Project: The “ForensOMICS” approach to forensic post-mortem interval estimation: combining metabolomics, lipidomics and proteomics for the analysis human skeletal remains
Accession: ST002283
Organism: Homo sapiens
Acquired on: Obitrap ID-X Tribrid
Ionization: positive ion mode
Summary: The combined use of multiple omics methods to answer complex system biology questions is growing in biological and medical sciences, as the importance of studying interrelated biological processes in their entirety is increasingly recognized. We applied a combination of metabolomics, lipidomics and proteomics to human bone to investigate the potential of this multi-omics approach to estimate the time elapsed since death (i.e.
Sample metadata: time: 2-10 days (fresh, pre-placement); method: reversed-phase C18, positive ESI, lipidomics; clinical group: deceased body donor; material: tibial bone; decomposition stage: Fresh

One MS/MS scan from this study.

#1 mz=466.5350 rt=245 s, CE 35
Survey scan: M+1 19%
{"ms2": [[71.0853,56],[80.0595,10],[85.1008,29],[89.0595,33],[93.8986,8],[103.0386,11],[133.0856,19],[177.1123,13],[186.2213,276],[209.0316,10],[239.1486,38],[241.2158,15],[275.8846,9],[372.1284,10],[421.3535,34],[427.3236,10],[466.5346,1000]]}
By mass alone: 89.0595 C4H9O2+, 85.1008 C6H13+, 71.0853 C5H11+. Candidate ion formulas, none certain: C32H68N+ (score 0.31, explains 36%).
